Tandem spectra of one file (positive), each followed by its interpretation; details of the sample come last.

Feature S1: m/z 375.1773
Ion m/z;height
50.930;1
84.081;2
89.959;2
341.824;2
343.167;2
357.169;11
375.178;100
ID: Small ions: 84.081 C5H10N+. Elutes at 3.3 min.

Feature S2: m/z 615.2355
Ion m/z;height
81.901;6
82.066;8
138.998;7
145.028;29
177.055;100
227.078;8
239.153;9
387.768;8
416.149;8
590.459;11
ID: Tentative formulas, best first: C34H35N2O9+ (score 0.12, explains 63%). Elutes at 4.4 min.

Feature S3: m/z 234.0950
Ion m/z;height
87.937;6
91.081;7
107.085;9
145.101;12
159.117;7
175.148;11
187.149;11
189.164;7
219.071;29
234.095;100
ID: Small ions: 159.117 C12H15+, 145.101 C11H13+, 107.085 C8H11+. Elutes at 5.3 min.

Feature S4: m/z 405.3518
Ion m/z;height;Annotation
69.070;8;C5H9+
93.070;8;C7H9+
95.086;32;C7H11+
105.070;7;C8H9+
107.085;26;C8H11+
109.101;38;C8H13+
119.086;30;C9H11+
121.101;30;C9H13+
126.022;10;
133.101;26;C10H13+
135.117;9;C10H15+
145.100;14;
159.117;14;C12H15+
161.132;8;C12H17+
163.147;9;C12H19+
173.133;12;C13H17+
182.112;7;
186.052;7;
187.148;11;C14H19+
199.148;11;C15H19+
201.164;26;C15H21+
213.165;7;
215.180;9;C16H23+ loss of C14H22
217.195;7;C16H25+ loss of C14H20
229.195;7;C17H25+ loss of C13H20
241.193;7;
405.352;100;C30H45+ precursor
ID: Ion formula probably C30H45+. (p = 0.88). Elutes at 5.3 min.

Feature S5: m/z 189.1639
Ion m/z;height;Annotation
81.070;8;C6H9+ loss of C8H12
91.055;8;C7H7+ loss of C7H14
95.086;26;C7H11+ loss of C7H10
105.070;11;C8H9+ loss of C6H12
107.086;7;C8H11+ loss of C6H10
119.086;25;C9H11+ loss of C5H10
129.866;6;
131.086;6;C10H11+ loss of C4H10
133.101;38;C10H13+ loss of C4H8
143.086;5;
147.117;40;C11H15+ loss of C3H6
148.087;10;
161.133;11;C12H17+ loss of C2H4
162.055;68;
171.118;6;
174.889;6;
189.164;100;C14H21+ precursor
ID: Composition C14H21+; not identified further. (p = 1.00). Elutes at 5.3 min.
Possible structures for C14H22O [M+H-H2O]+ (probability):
- C=C(C)C1CCC2(C)CCC(O)C=C2C1, p=6%
- CC1(O)CCC2C=CCC3C(C21)C3(C)C (in silico), p=3%
- CC1=CC2(C=CC(C)O2)C(C(C)C)CC1, p=3%
- none of these, p=88%

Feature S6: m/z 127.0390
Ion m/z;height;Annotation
53.039;26;C4H5+ loss of C2H2O3
56.972;4;
57.034;8;C3H5O+ loss of C3H2O2
57.935;41;
59.931;5;
69.034;11;C4H5O+ loss of C2H2O2
69.070;4;
71.050;32;C4H7O+ loss of C2O2
76.066;5;
76.933;7;
81.034;29;C5H5O+ loss of CH2O2
83.013;5;C4H3O2+ loss of C2H4O
84.045;6;
84.960;23;
85.028;34;C4H5O2+ loss of C2H2O
97.029;6;C5H5O2+ loss of CH2O
99.044;34;C5H7O2+ loss of CO
102.979;4;
109.028;6;C6H5O2+ loss of H2O
116.972;56;
117.959;8;
118.967;35;
127.039;100;C6H7O3+ precursor
ID: Composition C6H7O3+; not identified further. (p = 1.00). Elutes at 5.5 min.

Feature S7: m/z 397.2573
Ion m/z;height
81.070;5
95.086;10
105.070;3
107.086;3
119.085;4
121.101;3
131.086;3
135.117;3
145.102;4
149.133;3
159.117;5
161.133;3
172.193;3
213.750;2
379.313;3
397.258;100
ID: Small ions: 159.117 C12H15+, 145.102 C11H13+, 135.117 C10H15+, 131.086 C10H11+, 121.101 C9H13+, 119.085 C9H11+, 107.086 C8H11+, 105.070 C8H9+, 95.086 C7H11+, 81.070 C6H9+. Elutes at 5.8 min.

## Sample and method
Sample origin: Mus musculus
Mass spectrometer: Q Exactive
Study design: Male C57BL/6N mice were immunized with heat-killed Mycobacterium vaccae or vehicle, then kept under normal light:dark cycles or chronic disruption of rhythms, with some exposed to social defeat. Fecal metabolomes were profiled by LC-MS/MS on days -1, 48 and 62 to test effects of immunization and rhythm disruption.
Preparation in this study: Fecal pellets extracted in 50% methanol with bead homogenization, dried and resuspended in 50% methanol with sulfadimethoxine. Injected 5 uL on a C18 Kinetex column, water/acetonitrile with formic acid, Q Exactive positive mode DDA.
Time: day 62
Social defeat: SD
Material: feces
Method: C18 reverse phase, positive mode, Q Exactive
Strain: C57BL/6N
Latitude and longitude as deposited: 40.10 N, 107.25 W
Setting: chronic disruption of rhythms
Treatment: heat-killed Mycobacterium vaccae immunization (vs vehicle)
Project: ONR Primary - Stool
